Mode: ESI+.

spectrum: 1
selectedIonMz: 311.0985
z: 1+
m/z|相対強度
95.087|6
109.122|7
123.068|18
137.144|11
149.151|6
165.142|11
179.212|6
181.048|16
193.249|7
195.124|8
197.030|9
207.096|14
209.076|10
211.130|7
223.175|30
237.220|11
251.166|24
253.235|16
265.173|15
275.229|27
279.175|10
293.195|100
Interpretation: Likely siloxane background ion. This scan alone may not settle the call. Observed at 8.4 min.

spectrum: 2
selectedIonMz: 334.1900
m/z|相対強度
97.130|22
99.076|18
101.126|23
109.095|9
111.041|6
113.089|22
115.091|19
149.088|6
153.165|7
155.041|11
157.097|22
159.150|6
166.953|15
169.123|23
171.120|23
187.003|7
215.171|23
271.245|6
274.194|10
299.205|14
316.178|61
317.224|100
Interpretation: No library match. No formula scored well. By mass alone: 169.123 C10H17O2+, 157.097 C7H13N2O2+. Observed at 13.5 min.

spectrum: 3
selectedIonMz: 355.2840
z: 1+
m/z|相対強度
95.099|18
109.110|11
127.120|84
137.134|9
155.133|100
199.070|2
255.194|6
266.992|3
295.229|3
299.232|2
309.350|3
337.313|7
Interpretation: The ion is C21H39O4+. This scan alone may not settle the call. Observed at 16.6 min.

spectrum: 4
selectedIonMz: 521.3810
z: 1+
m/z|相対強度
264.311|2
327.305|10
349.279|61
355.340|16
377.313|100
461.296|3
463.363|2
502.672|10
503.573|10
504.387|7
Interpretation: The ion is C29H54NaO6+. This scan alone may not settle the call. Observed at 16.6 min.

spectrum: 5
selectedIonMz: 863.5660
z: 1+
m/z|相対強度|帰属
337.270|6|
523.313|4|
579.322|17|
583.422|20|C33H59O8+
603.564|100|
619.423|4|
635.442|5|
649.649|5|
675.403|6|
678.629|4|
719.472|4|C34H72O13P+
731.653|4|
733.489|16|
778.576|47|
789.606|6|
803.340|13|
804.516|8|
805.534|6|
817.664|3|
819.749|4|
845.533|40|
846.745|15|
Interpretation: Ion C45H84O13P+, likely [M+H]+ of C45H83O13P; structure open. This scan alone may not settle the call. Observed at 17.2 min.

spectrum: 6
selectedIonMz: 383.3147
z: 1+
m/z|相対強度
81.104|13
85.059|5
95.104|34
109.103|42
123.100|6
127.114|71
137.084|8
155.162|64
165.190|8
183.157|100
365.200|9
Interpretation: The ion is C23H43O4+. This scan alone may not settle the call. Observed at 20.8 min.

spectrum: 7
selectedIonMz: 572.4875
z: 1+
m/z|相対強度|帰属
327.288|24|C20H39O3+
355.307|93|
383.303|100|
383.938|2|
411.356|73|
Interpretation: Tentative composition C33H66NO6+. Observed at 20.9 min.

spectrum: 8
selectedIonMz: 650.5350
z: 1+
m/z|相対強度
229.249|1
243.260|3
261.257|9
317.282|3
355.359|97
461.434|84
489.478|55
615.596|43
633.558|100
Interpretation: The ion is C39H72NO6+. This scan alone may not settle the call. Observed at 21.8 min.

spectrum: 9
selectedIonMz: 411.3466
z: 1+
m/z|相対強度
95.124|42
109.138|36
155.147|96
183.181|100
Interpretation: The ion is C25H47O4+. This scan alone may not settle the call. Observed at 22.3 min.

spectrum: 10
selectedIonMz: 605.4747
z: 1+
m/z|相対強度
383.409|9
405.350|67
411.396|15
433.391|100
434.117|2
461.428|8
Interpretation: The ion is C35H66NaO6+. This scan alone may not settle the call. Observed at 22.3 min.

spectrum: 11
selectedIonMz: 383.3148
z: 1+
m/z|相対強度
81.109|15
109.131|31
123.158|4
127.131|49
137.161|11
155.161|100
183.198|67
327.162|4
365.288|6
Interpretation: The ion is C23H43O4+. This scan alone may not settle the call. Observed at 22.3 min.

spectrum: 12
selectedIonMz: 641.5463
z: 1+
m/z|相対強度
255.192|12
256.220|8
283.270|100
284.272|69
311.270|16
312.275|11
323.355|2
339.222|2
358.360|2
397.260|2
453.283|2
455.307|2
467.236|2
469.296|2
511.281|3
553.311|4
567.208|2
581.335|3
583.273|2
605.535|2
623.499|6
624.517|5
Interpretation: The ion is C37H73N2O6+. Another ion of the same compound would help confirm this. Observed at 22.4 min.

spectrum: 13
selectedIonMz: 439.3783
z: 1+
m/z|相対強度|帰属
95.085|86|C7H11+
97.101|12|C7H13+
109.101|56|C8H13+
111.117|5|C8H15+
123.117|21|C9H15+
137.133|12|C10H17+
151.148|1|
155.143|28|C10H19O+
165.164|8|C12H21+
183.175|39|C12H23O+
193.195|2|
211.206|13|C14H27O+
327.078|8|
383.141|10|
429.313|1|
429.819|1|
439.379|100|C27H51O4+ (precursor)
Interpretation: Tentative composition C27H51O4+. Observed at 22.4 min.

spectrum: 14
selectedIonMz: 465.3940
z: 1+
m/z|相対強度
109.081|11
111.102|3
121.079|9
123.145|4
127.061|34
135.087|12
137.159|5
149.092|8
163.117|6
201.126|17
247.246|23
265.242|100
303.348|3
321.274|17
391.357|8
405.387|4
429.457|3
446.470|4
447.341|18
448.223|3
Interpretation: The ion is C29H53O4+. This scan alone may not settle the call. Observed at 22.6 min.

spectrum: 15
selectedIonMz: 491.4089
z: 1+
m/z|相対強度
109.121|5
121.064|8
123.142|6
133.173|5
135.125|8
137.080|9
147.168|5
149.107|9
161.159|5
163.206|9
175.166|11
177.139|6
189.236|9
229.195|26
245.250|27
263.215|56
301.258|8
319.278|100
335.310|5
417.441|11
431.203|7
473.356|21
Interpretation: The ion is C31H55O4+. This scan alone may not settle the call. Observed at 22.8 min.

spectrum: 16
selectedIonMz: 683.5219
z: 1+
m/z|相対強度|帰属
95.085|1|C7H11+
109.101|1|C8H13+
121.101|1|
127.112|2|C8H15O+
155.143|1|C10H19O+
183.175|1|C12H23O+
261.222|1|
297.280|1|C19H37O2+
301.214|3|C18H30NaO2+
311.295|1|C20H39O2+
383.316|18|C23H43O4+
405.298|12|C23H42NaO4+
461.363|11|C29H49O4+
483.345|11|C29H48NaO4+
489.395|7|C31H53O4+
511.377|7|C31H52NaO4+
517.426|7|C33H57O4+
539.408|7|C33H56NaO4+
683.523|100|C41H72NaO6+ (precursor)
Interpretation: Tentative composition C41H72NaO6+. Observed at 23.1 min.

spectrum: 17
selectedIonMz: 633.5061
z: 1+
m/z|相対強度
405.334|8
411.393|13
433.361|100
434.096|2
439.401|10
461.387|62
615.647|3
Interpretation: The ion is C37H70NaO6+. This scan alone may not settle the call. Observed at 23.4 min.

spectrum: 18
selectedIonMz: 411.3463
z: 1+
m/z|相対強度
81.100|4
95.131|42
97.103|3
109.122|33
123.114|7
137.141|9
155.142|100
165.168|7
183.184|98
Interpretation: The ion is C25H47O4+. This scan alone may not settle the call. Observed at 23.4 min.

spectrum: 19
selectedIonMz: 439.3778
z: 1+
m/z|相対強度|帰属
93.070|1|
95.085|83|C7H11+
97.101|12|C7H13+
99.080|1|
109.101|63|C8H13+
111.117|4|C8H15+
123.117|19|C9H15+
137.133|10|C10H17+
155.143|22|C10H19O+
165.164|10|C12H21+
183.175|48|C12H23O+
193.195|1|
211.206|8|C14H27O+
327.079|2|
383.142|3|
439.379|100|C27H51O4+ (precursor)
Interpretation: Tentative composition C27H51O4+. Observed at 23.4 min.

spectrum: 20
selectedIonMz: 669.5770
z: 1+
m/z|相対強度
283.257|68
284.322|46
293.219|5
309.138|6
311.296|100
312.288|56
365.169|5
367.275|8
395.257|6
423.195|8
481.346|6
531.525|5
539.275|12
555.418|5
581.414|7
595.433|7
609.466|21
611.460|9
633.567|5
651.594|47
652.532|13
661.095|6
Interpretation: The ion is C39H77N2O6+. Another ion of the same compound would help confirm this. Observed at 23.5 min.

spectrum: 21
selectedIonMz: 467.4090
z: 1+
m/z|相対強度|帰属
93.070|1|
95.085|72|C7H11+
97.101|13|C7H13+
99.080|1|
109.101|44|C8H13+
111.117|6|C8H15+
123.117|19|C9H15+
125.133|2|
137.133|15|C10H17+
151.148|3|
155.143|27|C10H19O+
165.164|4|C12H21+
183.175|19|C12H23O+
193.195|2|
211.206|13|C14H27O+
221.226|2|
239.237|7|C16H31O+
467.410|100|C29H55O4+ (precursor)
Interpretation: Tentative composition C29H55O4+. Likely class: Glycerolipids. Observed at 23.5 min.

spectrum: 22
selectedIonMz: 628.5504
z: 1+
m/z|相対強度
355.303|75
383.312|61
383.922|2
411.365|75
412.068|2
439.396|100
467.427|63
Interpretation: The ion is C37H74NO6+. This scan alone may not settle the call. Observed at 23.6 min.

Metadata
Species: Homo sapiens
MS platform: LTQ Velos ETD
Sample metadata: material: blood plasma; method: LC-MS/MS lipidomics positive mode; clinical group: reference population, no known metabolic disease
Dataset: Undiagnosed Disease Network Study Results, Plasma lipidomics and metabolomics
